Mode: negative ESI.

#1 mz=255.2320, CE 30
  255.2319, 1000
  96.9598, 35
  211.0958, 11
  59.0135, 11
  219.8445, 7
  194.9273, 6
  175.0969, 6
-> C16H31O2-; most likely C16H32O2 as [M-H]-. No structure assigned. Eluted at 95 s.

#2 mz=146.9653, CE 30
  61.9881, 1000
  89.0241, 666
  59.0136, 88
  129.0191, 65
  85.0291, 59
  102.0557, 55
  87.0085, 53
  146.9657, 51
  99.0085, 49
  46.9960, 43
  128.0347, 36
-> Not annotated. The spectrum may be mixed. Eluted at 96 s.

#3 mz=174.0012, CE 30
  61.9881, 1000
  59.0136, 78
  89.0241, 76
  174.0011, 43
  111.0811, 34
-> No confident match or formula. Eluted at 96 s.

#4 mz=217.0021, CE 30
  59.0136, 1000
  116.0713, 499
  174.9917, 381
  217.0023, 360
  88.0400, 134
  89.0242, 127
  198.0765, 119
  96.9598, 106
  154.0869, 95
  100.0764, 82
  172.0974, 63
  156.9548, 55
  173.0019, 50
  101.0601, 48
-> Neutral losses: C2H2O to 174.9917. By mass alone: 89.0242 C3H5O3-, 59.0136 C2H3O2-. Eluted at 97 s.

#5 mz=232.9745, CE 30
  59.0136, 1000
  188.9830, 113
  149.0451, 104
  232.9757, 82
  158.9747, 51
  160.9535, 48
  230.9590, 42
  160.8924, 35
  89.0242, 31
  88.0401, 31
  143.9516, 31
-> Candidate ion formulas, none certain: C7H5O7S- 0.55. Top candidate: [M-H]- of C7H6O7S. Under C7H5O7S-: assigned ions: 160.9535 C4HO5S-, 158.9747 C5H3O4S-. Eluted at 98 s.

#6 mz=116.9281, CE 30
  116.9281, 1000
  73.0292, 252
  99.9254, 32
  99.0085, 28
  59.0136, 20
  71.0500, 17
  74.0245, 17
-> No confident match or formula. Eluted at 99 s.

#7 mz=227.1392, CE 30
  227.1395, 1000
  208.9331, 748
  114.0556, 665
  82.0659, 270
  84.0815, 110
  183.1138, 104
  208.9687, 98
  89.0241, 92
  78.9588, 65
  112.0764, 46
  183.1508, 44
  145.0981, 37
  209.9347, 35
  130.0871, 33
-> C11H19N2O3-; most likely C11H20N2O3 as [M-H]-. No structure assigned. The call may need more than this one scan. Eluted at 99 s.
Assigned peaks: 227.1395 C11H19N2O3- precursor; 183.1138 C9H15N2O2- (C2H4O lost); 145.0981 C6H13N2O2- (C5H6O lost); 130.0871 C6H12NO2- (C5H7NO lost); 114.0556 C5H8NO2- (C6H11NO lost); 112.0764 C6H10NO- (C5H9NO2 lost); 89.0241 C3H5O3- (C8H14N2 lost); 84.0815 C5H10N- (C6H9NO3 lost); 82.0659 C5H8N- (C6H11NO3 lost)

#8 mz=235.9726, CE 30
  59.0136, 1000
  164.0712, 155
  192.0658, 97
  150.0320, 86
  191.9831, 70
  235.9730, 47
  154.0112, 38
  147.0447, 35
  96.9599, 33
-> Likely salt cluster ion: C4H8NO6PK-. Eluted at 99 s.

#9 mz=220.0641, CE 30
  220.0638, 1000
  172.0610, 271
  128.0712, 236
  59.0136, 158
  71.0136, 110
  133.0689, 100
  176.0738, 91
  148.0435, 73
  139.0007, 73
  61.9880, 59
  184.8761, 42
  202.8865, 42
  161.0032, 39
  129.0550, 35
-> Neutral losses: CO2 to 176.0738, CH4S to 172.0610. By mass alone: 172.0610 C7H10NO4-, 129.0550 C6H9O3-, 128.0712 C6H10NO2-, 71.0136 C3H3O2-, 59.0136 C2H3O2-. Eluted at 100 s.

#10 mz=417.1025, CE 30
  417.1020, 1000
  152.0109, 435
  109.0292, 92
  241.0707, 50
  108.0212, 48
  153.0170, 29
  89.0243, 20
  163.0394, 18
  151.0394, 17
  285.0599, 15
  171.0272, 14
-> Tentatively O=C(O)c1cc(OC2OCC(O)C(O)C2OC2OCC(O)(CO)C2O)ccc1O or a related isomer (C17H22O12, [M-H]-). Class: Organooxygen compounds. Eluted at 100 s.
Candidates for C17H22O12 [M-H]-, with the chance of each: 0.30 O=C(O)c1cc(OC2OCC(O)C(O)C2OC2OCC(O)(CO)C2O)ccc1O; 0.70 other
Assigned peaks: 417.1020 C17H21O12- precursor; 241.0707 C11H13O6- (C6H8O6 lost); 163.0394 C9H7O3-; 152.0109 C7H4O4-•; 151.0394 C8H7O3-; 109.0292 C6H5O2-; 108.0212 C6H4O2-•; 89.0243 C3H5O3-

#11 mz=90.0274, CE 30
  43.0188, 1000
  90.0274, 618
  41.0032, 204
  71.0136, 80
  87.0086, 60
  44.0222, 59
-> Ion formula C3H5O3-; adduct and structure open. The selected precursor is its M+1 isotope peak. Eluted at 101 s.

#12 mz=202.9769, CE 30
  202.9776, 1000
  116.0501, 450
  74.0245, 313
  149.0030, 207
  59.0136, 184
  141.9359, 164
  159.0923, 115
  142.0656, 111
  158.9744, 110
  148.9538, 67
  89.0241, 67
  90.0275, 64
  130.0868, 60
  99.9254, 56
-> No annotation. The spectrum may be mixed. Eluted at 101 s.

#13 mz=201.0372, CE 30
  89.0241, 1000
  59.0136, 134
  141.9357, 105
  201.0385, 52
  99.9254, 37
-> C6H10NaO6-; most likely C6H12O6 as [M+Na-2H]-. No structure assigned. Another ion of the same compound would help confirm this. Eluted at 101 s.
Assigned peaks: 201.0385 C6H10NaO6- precursor; 89.0241 C3H5O3- (C3H5NaO3 lost); 59.0136 C2H3O2- (C4H7NaO4 lost)

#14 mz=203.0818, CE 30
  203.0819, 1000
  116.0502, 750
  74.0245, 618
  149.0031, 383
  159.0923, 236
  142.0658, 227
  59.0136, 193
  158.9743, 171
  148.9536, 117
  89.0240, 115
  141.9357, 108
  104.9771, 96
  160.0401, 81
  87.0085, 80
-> Tentatively Tryptophan, NC(Cc1c[nH]c2ccccc12)C(=O)O (C11H12N2O2, [M-H]-). The spectrum may be mixed. Eluted at 101 s.
Candidates for C11H12N2O2 [M-H]-, with the chance of each: 0.63 Tryptophan, NC(Cc1c[nH]c2ccccc12)C(=O)O; 0.37 other
Assigned peaks: 203.0819 C11H11N2O2- precursor; 160.0401 C9H6NO2- (C2H5N lost); 159.0923 C10H11N2- (CO2 lost); 142.0658 C10H8N- (CH3NO2 lost); 116.0502 C8H6N- (C3H5NO2 lost); 74.0245 C2H4NO2- (C9H7N lost); 59.0136 C2H3O2- (C9H8N2 lost)

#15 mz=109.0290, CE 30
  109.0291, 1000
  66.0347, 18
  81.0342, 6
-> C6H5O2-; most likely C6H6O2 as [M-H]-. No structure assigned. Eluted at 101 s.

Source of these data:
Species: Medicago sativa (alfalfa silage)
Instrument: Thermo Orbitrap Exploris 120
Treatment: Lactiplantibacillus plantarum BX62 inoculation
Material: alfalfa silage
Method: negative mode
Sample metadata: factor: BX62 inoculation; sample source: BX62 Silage; chromatography: Reversed phase; Phenomenex Kinetex HILIC (50 x 2.1 mm, 2.6 μm)
Study: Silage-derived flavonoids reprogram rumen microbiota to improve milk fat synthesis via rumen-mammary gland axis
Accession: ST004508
